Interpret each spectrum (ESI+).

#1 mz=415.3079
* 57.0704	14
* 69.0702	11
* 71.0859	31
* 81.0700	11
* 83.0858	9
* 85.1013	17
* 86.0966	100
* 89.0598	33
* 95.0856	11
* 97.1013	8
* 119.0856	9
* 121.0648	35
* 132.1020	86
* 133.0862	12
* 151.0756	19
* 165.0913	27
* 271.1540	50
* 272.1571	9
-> Low-mass fragments fit 119.0856 C9H11+, 97.1013 C7H13+, 95.0856 C7H11+, 89.0598 C4H9O2+, 86.0966 C5H12N+, 85.1013 C6H13+, 83.0858 C6H11+, 81.0700 C6H9+, 71.0859 C5H11+, 69.0702 C5H9+, 57.0704 C4H9+. Often a marker: 89.0598 (polyethylene glycol unit), 86.0966 (leucine or isoleucine immonium); isomers are possible. Observed at 324 s.

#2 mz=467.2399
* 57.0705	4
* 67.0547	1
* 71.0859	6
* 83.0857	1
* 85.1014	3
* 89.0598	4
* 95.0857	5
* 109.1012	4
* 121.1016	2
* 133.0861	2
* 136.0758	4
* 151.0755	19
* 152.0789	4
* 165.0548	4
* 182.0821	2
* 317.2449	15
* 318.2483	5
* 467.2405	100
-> Low-mass fragments fit 121.1016 C9H13+, 109.1012 C8H13+, 95.0857 C7H11+, 89.0598 C4H9O2+, 85.1014 C6H13+, 83.0857 C6H11+, 71.0859 C5H11+, 67.0547 C5H7+, 57.0705 C4H9+. Often a marker: 89.0598 (polyethylene glycol unit); isomers are possible. Candidate ion formulas, none certain: C23H35N2O8+ (score 0.12, explains 94%). Observed at 325 s.

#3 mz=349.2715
* 62.0605	6
* 69.0703	6 C5H9+
* 81.0701	6 C6H9+
* 83.0857	5 C6H11+
* 89.0599	6
* 93.0699	4 C7H9+
* 95.0857	8 C7H11+
* 107.0856	5 C8H11+
* 109.1012	6 C8H13+
* 119.0855	4 C9H11+
* 121.1013	5 C9H13+
* 123.0805	23 C8H11O+
* 123.1169	4 C9H15+
* 179.1431	38 C12H19O+
* 180.1461	5
* 293.2111	16 C18H29O3+
* 304.2601	6
* 349.2736	100 C22H37O3+ precursor
-> Tentative composition C22H37O3+. Possibly formed in the source. (p = 0.63). Observed at 325 s.

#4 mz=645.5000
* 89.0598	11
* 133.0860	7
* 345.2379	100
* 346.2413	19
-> Tentative composition C32H70NO11+. What was isolated is the M+1 isotope of that ion. Observed at 326 s.

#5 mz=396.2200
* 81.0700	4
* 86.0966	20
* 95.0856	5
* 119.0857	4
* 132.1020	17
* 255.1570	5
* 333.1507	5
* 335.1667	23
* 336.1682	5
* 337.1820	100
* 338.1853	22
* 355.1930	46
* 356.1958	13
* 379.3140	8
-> Candidate ion formulas, none certain: C21H34NO4S+ (score 0.61, explains 76%). The first would be C21H33NO4S as [M+H]+. Assuming C21H34NO4S+: main product ions: 355.1930 C19H31O4S+, 337.1820 C19H29O3S+, 335.1667 C19H27O3S+, 333.1507 C19H25O3S+, 132.1020 C6H14NO2+, 119.0857 C9H11+, 95.0856 C7H11+, 86.0966 C5H12N+, 81.0700 C6H9+. Observed at 326 s.

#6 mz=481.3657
* 57.0704	5 C4H9+
* 59.0497	7 C3H7O+
* 69.0702	5 C5H9+
* 71.0858	6 C5H11+
* 81.0702	8 C6H9+
* 89.0597	9
* 95.0856	8 C7H11+
* 107.0857	5 C8H11+
* 109.1012	6 C8H13+
* 123.1170	4 C9H15+
* 126.0220	14
* 133.0860	5
* 165.0911	44 C10H13O2+
* 166.0944	16
* 345.2378	18
* 444.3582	4
* 451.3523	8 C29H48NaO2+
* 481.3660	100 C30H50NaO3+ precursor
-> Tentative composition C30H50NaO3+. (p = 0.54). Observed at 326 s.

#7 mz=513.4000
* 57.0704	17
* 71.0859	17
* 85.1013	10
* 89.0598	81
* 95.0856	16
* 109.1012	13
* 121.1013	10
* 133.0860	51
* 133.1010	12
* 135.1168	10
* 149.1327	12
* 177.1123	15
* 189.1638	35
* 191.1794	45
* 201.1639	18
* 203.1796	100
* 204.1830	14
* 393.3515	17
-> Low-mass fragments fit 149.1327 C11H17+, 135.1168 C10H15+, 133.1010 C10H13+, 121.1013 C9H13+, 109.1012 C8H13+, 95.0856 C7H11+, 89.0598 C4H9O2+, 85.1013 C6H13+, 71.0859 C5H11+, 57.0704 C4H9+. Often a marker: 89.0598 (polyethylene glycol unit); isomers are possible. Observed at 327 s.

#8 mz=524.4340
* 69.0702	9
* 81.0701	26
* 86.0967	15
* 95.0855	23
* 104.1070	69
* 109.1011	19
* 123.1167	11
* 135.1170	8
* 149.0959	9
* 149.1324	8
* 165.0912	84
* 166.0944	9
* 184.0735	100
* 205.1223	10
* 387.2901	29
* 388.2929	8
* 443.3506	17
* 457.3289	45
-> Low-mass fragments fit 149.1324 C11H17+, 135.1170 C10H15+, 123.1167 C9H15+, 109.1011 C8H13+, 104.1070 C5H14NO+, 95.0855 C7H11+, 86.0967 C5H12N+, 81.0701 C6H9+, 69.0702 C5H9+. Often a marker: 104.1070 (choline); isomers are possible. Observed at 329 s.

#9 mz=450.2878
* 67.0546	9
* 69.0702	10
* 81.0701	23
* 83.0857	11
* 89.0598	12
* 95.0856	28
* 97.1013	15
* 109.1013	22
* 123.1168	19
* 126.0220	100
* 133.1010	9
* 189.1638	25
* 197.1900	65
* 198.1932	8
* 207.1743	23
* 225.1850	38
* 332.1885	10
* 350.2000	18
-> Low-mass fragments fit 133.1010 C10H13+, 123.1168 C9H15+, 109.1013 C8H13+, 97.1013 C7H13+, 95.0856 C7H11+, 89.0598 C4H9O2+, 83.0857 C6H11+, 81.0701 C6H9+, 69.0702 C5H9+, 67.0546 C5H7+. Candidate ion formulas, none certain: C22H44NO6S+ (score 0.45, explains 97%). Observed at 329 s.

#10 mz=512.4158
* 57.0704	25 C4H9+
* 59.0497	4 C3H7O+
* 71.0859	21 C5H11+
* 73.0652	5 C4H9O+
* 81.0701	5 C6H9+
* 85.1014	17 C6H13+
* 89.0598	100 C4H9O2+
* 95.0857	6 C7H11+
* 117.0917	5 C6H13O2+
* 133.0860	55 C6H13O3+
* 177.1123	15 C8H17O4+
* 203.1799	5 C15H23+
* 257.2479	5 C16H33O2+
* 327.2017	8 C14H31O8+
* 447.3467	4
* 495.3943	7
-> [M+NH4]+ of C26H54O8; a weak lead is Dodecylheptaglycol, CCCCCCCCCCCCOCCOCCOCCOCCOCCOCCOCCO or something close to it. Class: Organooxygen compounds. (p = 0.53). Observed at 329 s.
Chance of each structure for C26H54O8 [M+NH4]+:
- Dodecylheptaglycol, CCCCCCCCCCCCOCCOCCOCCOCCOCCOCCOCCO (0.53)
- not listed (0.47)

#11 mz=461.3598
* 69.0703	9 C5H9+
* 81.0701	17 C6H9+
* 95.0856	18 C7H11+
* 107.0855	8 C8H11+
* 109.1011	15 C8H13+
* 121.1011	7 C9H13+
* 123.1168	9 C9H15+
* 135.1169	6 C10H15+
* 149.0963	8 C10H13O+
* 149.1329	6 C11H17+
* 165.0912	100 C10H13O2+
* 166.0945	10
* 177.0910	7 C11H13O2+
* 203.1065	7 C13H15O2+
* 205.1226	14 C13H17O2+
* 387.2901	7 C25H39O3+
* 442.3410	8
* 443.3500	8 C29H47O3+
-> [M+H]+ of C29H48O4; a weak lead is 13'-carboxy-alpha-tocopherol, Cc1c(C)c2c(c(C)c1O)CCC(C)(CCCC(C)CCCC(C)CCCC(C)C(=O)O)O2 or something close to it. Class: Prenol lipids. (p = 0.53). Observed at 329 s.
Chance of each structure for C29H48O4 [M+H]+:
- 13'-carboxy-alpha-tocopherol, Cc1c(C)c2c(c(C)c1O)CCC(C)(CCCC(C)CCCC(C)CCCC(C)C(=O)O)O2 (0.53)
- not listed (0.47)

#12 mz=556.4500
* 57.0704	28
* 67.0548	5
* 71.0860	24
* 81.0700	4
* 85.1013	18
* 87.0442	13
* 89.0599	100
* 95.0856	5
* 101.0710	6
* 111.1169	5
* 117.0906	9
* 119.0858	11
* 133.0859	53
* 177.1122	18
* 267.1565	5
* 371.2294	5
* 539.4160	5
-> Low-mass fragments fit 119.0858 C9H11+, 101.0710 C4H9N2O+, 95.0856 C7H11+, 89.0599 C4H9O2+, 87.0442 C4H7O2+, 85.1013 C6H13+, 71.0860 C5H11+, 57.0704 C4H9+. Often a marker: 89.0599 (polyethylene glycol unit); isomers are possible. Observed at 330 s.

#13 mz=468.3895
* 57.0704	28 C4H9+
* 71.0859	26 C5H11+
* 81.0701	5 C6H9+
* 83.0857	4 C6H11+
* 85.1014	18 C6H13+
* 89.0598	100
* 90.0632	5
* 95.0855	5 C7H11+
* 109.1011	5 C8H13+
* 133.0860	49
* 155.0104	8
* 177.1123	14
* 257.2479	6 C16H33O2+
* 283.1749	14 C12H27O7+
* 313.2729	12
* 451.3631	14 C24H51O7+
-> [M+NH4]+ of C24H50O7; a weak lead is Hexaethylene glycol monododecyl ether, CCCCCCCCCCCCOCCOCCOCCOCCOCCOCCO or something close to it. Class: Organooxygen compounds. (p = 0.56). Observed at 330 s.
Chance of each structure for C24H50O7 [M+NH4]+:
- Hexaethylene glycol monododecyl ether, CCCCCCCCCCCCOCCOCCOCCOCCOCCOCCO (0.56)
- not listed (0.44)

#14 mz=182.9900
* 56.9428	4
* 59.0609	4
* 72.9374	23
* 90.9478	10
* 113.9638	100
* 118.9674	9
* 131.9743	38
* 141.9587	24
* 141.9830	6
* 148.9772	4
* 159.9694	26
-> Likely inorganic or metal-containing ion. (p = 0.80). Observed at 330 s.

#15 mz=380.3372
* 57.0704	25 C4H9+
* 71.0859	23 C5H11+
* 85.1013	16 C6H13+
* 89.0599	100
* 90.0629	4
* 107.0705	7 C4H11O3+
* 129.0479	9
* 133.0860	39
* 145.0429	10
* 151.0966	7 C6H15O4+
* 177.1125	12
* 195.1228	47 C8H19O5+
* 196.1262	4
* 363.3117	27 C20H43O5+
* 364.3132	7
-> Likely 3,6,9,12-Tetraoxatetracosan-1-ol, CCCCCCCCCCCCOCCOCCOCCOCCO or a close isomer (C20H42O5, [M+NH4]+). Class: Organooxygen compounds. (p = 0.80). Observed at 331 s.
Chance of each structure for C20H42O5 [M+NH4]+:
- 3,6,9,12-Tetraoxatetracosan-1-ol, CCCCCCCCCCCCOCCOCCOCCOCCO (0.80)
- 2-[2-[2-[2-(3-methylundecoxy)ethoxy]ethoxy]ethoxy]ethanol, CCCCCCCCC(C)CCOCCOCCOCCOCCO (0.06)
- not listed (0.14)

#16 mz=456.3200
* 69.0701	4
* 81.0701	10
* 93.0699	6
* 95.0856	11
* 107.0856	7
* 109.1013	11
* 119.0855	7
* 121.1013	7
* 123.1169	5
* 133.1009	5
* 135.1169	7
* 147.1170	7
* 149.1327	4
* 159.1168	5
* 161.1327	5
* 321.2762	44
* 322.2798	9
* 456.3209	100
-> Low-mass fragments fit 161.1327 C12H17+, 159.1168 C12H15+, 149.1327 C11H17+, 147.1170 C11H15+, 135.1169 C10H15+, 133.1009 C10H13+, 123.1169 C9H15+, 121.1013 C9H13+, 119.0855 C9H11+, 109.1013 C8H13+, 107.0856 C8H11+, 95.0856 C7H11+, 93.0699 C7H9+, 81.0701 C6H9+, 69.0701 C5H9+. Observed at 331 s.

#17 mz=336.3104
* 57.0704	28 C4H9+
* 69.0701	5 C5H9+
* 71.0859	27 C5H11+
* 81.0701	5 C6H9+
* 85.1013	18 C6H13+
* 89.0598	100
* 95.0853	5 C7H11+
* 107.0707	6 C4H11O3+
* 133.0860	25
* 151.0966	75 C6H15O4+
* 152.1004	4
* 319.2848	11 C18H39O4+
-> Likely Triethylene Glycol Monododecyl Ether, CCCCCCCCCCCCOCCOCCOCCO or a close isomer (C18H38O4, [M+NH4]+). Class: Organooxygen compounds. (p = 0.79). Observed at 331 s.
Chance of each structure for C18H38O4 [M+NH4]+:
- Triethylene Glycol Monododecyl Ether, CCCCCCCCCCCCOCCOCCOCCO (0.79)
- 2-[2-[2-(10-methylundecoxy)ethoxy]ethoxy]ethanol, CC(C)CCCCCCCCCOCCOCCOCCO (0.03)
- not listed (0.18)

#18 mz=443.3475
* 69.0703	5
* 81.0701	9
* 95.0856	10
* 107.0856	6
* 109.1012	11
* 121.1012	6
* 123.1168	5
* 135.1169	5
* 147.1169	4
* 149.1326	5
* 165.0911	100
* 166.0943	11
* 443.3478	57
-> Candidate ion formulas, none certain: C24H47N2O5+ (score 0.65, explains 100%). Assuming C24H47N2O5+: assigned ions: 165.0911 C10H13O2+, 149.1326 C11H17+, 147.1169 C11H15+, 135.1169 C10H15+, 123.1168 C9H15+, 121.1012 C9H13+, 109.1012 C8H13+, 107.0856 C8H11+, 95.0856 C7H11+, 81.0701 C6H9+, 69.0703 C5H9+. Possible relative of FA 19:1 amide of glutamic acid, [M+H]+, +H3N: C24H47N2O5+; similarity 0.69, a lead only. Observed at 331 s.

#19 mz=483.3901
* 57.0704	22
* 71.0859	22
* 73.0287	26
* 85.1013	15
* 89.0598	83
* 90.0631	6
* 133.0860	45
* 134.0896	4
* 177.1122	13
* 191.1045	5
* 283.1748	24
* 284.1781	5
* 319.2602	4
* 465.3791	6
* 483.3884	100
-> Low-mass fragments fit 89.0598 C4H9O2+, 85.1013 C6H13+, 73.0287 C3H5O2+, 71.0859 C5H11+, 57.0704 C4H9+. Often a marker: 89.0598 (polyethylene glycol unit); isomers are possible. Observed at 332 s.

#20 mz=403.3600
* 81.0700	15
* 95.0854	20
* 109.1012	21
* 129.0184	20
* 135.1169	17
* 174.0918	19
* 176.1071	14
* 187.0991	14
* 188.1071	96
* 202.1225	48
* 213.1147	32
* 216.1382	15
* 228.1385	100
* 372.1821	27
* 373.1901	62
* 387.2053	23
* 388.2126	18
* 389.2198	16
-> Low-mass fragments fit 135.1169 C10H15+, 109.1012 C8H13+, 95.0854 C7H11+, 81.0700 C6H9+. Observed at 332 s.

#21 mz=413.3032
* 81.0702	20 C6H9+
* 85.0286	20 C4H5O2+
* 93.0699	12 C7H9+
* 95.0857	24 C7H11+
* 97.0647	10 C6H9O+
* 97.1012	10 C7H13+
* 107.0856	14 C8H11+
* 109.1016	16 C8H13+
* 121.1015	14 C9H13+
* 123.1169	10 C9H15+
* 135.1172	15 C10H15+
* 151.0753	10 C9H11O2+
* 175.1117	10 C12H15O+
* 277.2168	20 C18H29O2+
* 367.2997	13 C26H39O+
* 371.1634	11
* 395.2931	17 C27H39O2+
* 413.3048	100 C27H41O3+ precursor
-> Tentative composition C27H41O3+. This scan alone may not settle the call. (p = 0.75). Observed at 332 s.

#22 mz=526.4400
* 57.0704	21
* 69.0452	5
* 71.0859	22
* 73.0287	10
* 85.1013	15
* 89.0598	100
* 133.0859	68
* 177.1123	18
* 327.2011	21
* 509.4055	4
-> Low-mass fragments fit 89.0598 C4H9O2+, 85.1013 C6H13+, 73.0287 C3H5O2+, 71.0859 C5H11+, 69.0452 C3H5N2+, 57.0704 C4H9+. Often a marker: 89.0598 (polyethylene glycol unit); isomers are possible. Observed at 332 s.

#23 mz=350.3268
* 57.0704	35 C4H9+
* 71.0859	35 C5H11+
* 73.0287	36 C3H5O2+
* 85.1013	23 C6H13+
* 89.0598	90
* 107.0702	6 C4H11O3+
* 133.0860	18
* 151.0966	100 C6H15O4+
* 152.0998	7
* 179.0916	4
* 333.3018	5 C19H41O4+
-> [M+NH4]+ of C19H40O4; a weak lead is 2-[2-(2-tridecoxyethoxy)ethoxy]ethanol, CCCCCCCCCCCCCOCCOCCOCCO or something close to it. Class: Organooxygen compounds. (p = 0.58). Observed at 333 s.
Chance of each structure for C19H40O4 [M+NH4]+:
- 2-[2-(2-tridecoxyethoxy)ethoxy]ethanol, CCCCCCCCCCCCCOCCOCCOCCO (0.58)
- 2-[2-[2-(11-methyldodecoxy)ethoxy]ethoxy]ethanol, CC(C)CCCCCCCCCCOCCOCCOCCO (0.07)
- not listed (0.35)

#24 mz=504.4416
* 81.0701	21 C6H9+
* 93.0700	13 C7H9+
* 95.0856	27 C7H11+
* 105.0698	7 C8H9+
* 107.0855	16 C8H11+
* 109.1013	22 C8H13+
* 119.0856	10 C9H11+
* 121.1012	13 C9H13+
* 123.1168	15 C9H15+
* 133.1013	10 C10H13+
* 135.1169	13 C10H15+
* 147.1168	9 C11H15+
* 149.1324	7 C11H17+
* 159.1169	7 C12H15+
* 161.1328	8 C12H17+
* 197.0809	100
* 198.0842	13
* 231.1018	8
-> Likely formula C32H54O3 ([M+NH4]+, ion C32H58NO3+). This scan alone may not settle the call. (p = 0.74). Observed at 334 s.

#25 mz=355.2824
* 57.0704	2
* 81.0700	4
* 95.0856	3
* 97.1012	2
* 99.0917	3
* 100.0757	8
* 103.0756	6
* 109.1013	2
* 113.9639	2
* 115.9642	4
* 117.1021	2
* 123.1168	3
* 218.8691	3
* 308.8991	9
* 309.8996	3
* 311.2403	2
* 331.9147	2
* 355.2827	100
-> Tentative composition C21H39O4+. This scan alone may not settle the call. Observed at 334 s.

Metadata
Organism: Mus musculus
MS platform: Q Exactive
Preparation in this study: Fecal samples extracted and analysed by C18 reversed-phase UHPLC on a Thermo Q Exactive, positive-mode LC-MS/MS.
Medium: high-fat diet
Latitude and longitude as deposited: 42.06 N, 87.67 W
Method: C18 RP UHPLC, Q Exactive, positive mode
Time: day 4 of sleep disruption
Material: feces
Treatment: sleep disruption
Strain: C57BL/6N
Title: ONR MouseStudy
